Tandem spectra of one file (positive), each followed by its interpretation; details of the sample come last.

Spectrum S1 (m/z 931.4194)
strong (>30%): 121.065 [C8H9O+] 139.050 [C6H7N2O2+] 147.080 [C10H11O+] 173.096 [C12H13O+] 175.087 [C10H11N2O+] 210.087 [C9H12N3O3+] 242.092 [C13H12N3O2+] 243.076 [C13H11N2O3+] 246.124 [C13H16N3O2+] 274.118 [C14H16N3O3+] 282.087 [C15H12N3O3+]
medium (5-30%): 84.045 [C4H6NO+] 86.024 [C3H4NO2+] 114.055 [C5H8NO2+] 130.065 [C9H8N+] 142.050 [C6H8NO3+] 157.076 [C10H9N2+] 158.092 [C6H12N3O2+] 159.077 [C6H11N2O3+] 177.088 199.087 [C12H11N2O+] 214.098 [C12H12N3O+] 225.066 [C13H9N2O2+] 256.108 [C14H14N3O2+] 286.180 [C18H24NO2+] 291.138 298.180 [C19H24NO2+] 502.255
Assignment: Best ion formula, uncertain: C46H59N8O13+. (p = 0.59). RT = 400 s

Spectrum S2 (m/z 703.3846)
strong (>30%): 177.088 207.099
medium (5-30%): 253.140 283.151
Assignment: Ranked ion formulas (unconfirmed): C33H60NaO14+, score 0.23. RT = 496 s

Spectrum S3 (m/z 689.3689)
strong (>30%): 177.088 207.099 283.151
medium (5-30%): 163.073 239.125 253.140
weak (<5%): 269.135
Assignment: Ranked ion formulas (unconfirmed): C39H54NaO9+, score 0.09. RT = 441 s

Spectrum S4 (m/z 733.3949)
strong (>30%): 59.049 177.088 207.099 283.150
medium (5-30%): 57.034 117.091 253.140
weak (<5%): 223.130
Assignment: Low-mass fragments fit 59.049 C3H7O+, 57.034 C3H5O+. RT = 506 s

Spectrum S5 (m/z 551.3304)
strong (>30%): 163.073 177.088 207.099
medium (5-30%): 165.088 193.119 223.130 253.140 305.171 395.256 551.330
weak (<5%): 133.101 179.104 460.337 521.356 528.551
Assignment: Ranked ion formulas (unconfirmed): C27H48N2NaO8+, score 0.17. RT = 542 s

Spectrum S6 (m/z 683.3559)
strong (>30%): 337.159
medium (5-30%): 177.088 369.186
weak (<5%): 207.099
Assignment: Ranked ion formulas (unconfirmed): C40H52NaO8+, score 0.08. RT = 458 s

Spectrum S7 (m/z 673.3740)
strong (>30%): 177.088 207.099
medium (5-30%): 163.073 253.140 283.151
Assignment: Ranked ion formulas (unconfirmed): C32H58NaO13+, score 0.24. RT = 463 s

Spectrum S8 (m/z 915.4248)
strong (>30%): 99.055 [C4H7N2O+] 121.065 [C8H9O+] 139.050 [C6H7N2O2+] 173.096 [C12H13O+] 187.087 [C11H11N2O+] 210.087 [C9H12N3O3+] 258.123 [C14H16N3O2+]
medium (5-30%): 84.044 [C4H6NO+] 86.024 [C3H4NO2+] 102.055 [C4H8NO2+] 114.055 [C5H8NO2+] 124.039 [C6H6NO2+] 130.065 [C9H8N+] 142.050 [C6H8NO3+] 147.080 [C10H11O+] 158.092 [C6H12N3O2+] 159.076 [C6H11N2O3+] 159.092 [C10H11N2+] 170.060 [C11H8NO+] 182.092 [C8H12N3O2+] 221.056 230.129 [C13H16N3O+] 263.143 [C19H19O+] 291.137 298.179 309.148 315.145 502.255
Assignment: Ion C46H59N8O12+, likely [M+H]+ of C46H58N8O12; structure open. (p = 0.74). RT = 409 s

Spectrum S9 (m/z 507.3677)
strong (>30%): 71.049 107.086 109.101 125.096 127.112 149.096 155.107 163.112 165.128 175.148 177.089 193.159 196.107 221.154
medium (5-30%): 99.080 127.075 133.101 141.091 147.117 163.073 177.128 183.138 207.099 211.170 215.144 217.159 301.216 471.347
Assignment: Ranked ion formulas (unconfirmed): C30H51O6+, score 0.73. Assuming C30H51O6+: fragments: 471.347 C30H47O4+, 301.216 C20H29O2+, 221.154 C14H21O2+, 217.159 C15H21O+, 215.144 C15H19O+, 211.170 C13H23O2+, 193.159 C13H21O+, 183.138 C11H19O2+, 177.128 C12H17O+, 175.148 C13H19+, 165.128 C11H17O+, 163.112 C11H15O+, 155.107 C9H15O2+, 149.096 C10H13O+, 147.117 C11H15+, 141.091 C8H13O2+, 133.101 C10H13+, 127.112 C8H15O+, 127.075 C7H11O2+, 125.096 C8H13O+, 109.101 C8H13+, 107.086 C8H11+, 99.080 C6H11O+, 71.049 C4H7O+. Neutral losses: 2 H2O to 471.347. RT = 444 s

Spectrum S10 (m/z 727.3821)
strong (>30%): 177.088 207.099 337.159 369.186
medium (5-30%): 261.107 283.151 305.133 310.148 367.170 381.186 383.202 413.212 727.382 [precursor]
weak (<5%): 221.115 695.356 [C26H48N12NaO9+ loss of CH4O]
Assignment: Best ion formula, uncertain: C27H52N12NaO10+. (p = 0.52). RT = 476 s.
Possible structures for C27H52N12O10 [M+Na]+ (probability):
COCN(COC)c1nc(N(COC)COC)nc(N(COC)CN(COC)c2nc(N(COC)COC)nc(N(COC)COC)n2)n1 (46%)
something else (54%)

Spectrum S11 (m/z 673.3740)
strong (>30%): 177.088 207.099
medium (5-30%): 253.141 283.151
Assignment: Ranked ion formulas (unconfirmed): C32H58NaO13+, score 0.23. RT = 475 s

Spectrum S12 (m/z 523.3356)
strong (>30%): 177.088 523.335 [precursor]
medium (5-30%): 163.073 [C8H12NaO2+] 193.120 [C10H18NaO2+] 223.130 319.199 [C16H28N2NaO3+] 364.246
weak (<5%): 178.120 [C9H17NNaO+] 179.104 [C9H16NaO2+] 207.099 227.125 [C10H20NaO4+] 269.081 283.129 415.151 423.178
Assignment: Best ion formula, uncertain: C26H48N2NaO7+. This ion alone may not settle the call. (p = 0.72). RT = 551 s

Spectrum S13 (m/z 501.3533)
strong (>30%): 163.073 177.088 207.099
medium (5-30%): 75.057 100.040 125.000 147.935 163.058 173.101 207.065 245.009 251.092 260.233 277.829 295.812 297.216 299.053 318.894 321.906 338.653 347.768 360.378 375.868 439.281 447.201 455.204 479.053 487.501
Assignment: Best ion formula, uncertain: C26H49N2O7+. This scan alone may not settle the call. RT = 544 s

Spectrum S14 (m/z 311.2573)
strong (>30%): 69.070 [C5H9+] 81.070 [C6H9+] 83.086 [C6H11+] 95.085 [C7H11+] 97.101 [C7H13+] 121.101 [C9H13+] 209.096 251.143 311.257 [precursor]
medium (5-30%): 55.055 [C4H7+] 57.034 [C3H5O+] 57.070 [C4H9+] 67.055 [C5H7+] 71.086 [C5H11+] 79.054 [C6H7+] 85.101 [C6H13+] 93.070 [C7H9+] 97.065 [C6H9O+] 107.085 [C8H11+] 109.101 [C8H13+] 111.080 [C7H11O+] 111.117 [C8H15+] 123.117 [C9H15+] 135.117 [C10H15+] 137.132 [C10H17+] 149.132 [C11H17+] 181.101
weak (<5%): 85.065 [C5H9O+]
Assignment: Ion formula C19H35O3+; adduct and structure open. Likely class: Glycerolipids. (p = 1.00). RT = 552 s

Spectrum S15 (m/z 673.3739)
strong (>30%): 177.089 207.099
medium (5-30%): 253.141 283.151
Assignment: Ranked ion formulas (unconfirmed): C32H58NaO13+, score 0.23. RT = 448 s

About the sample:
Organism or sample type: Methanobacterium
Instrument: Q-Exactive
Sample: method: Q-Exactive, MS2 high resolution; treatment: unlabelled
Dataset: Methanobacter - Natural Product screen
Tags: Natural Products, Screening, Methane Bacteria, Metabolomics
Repository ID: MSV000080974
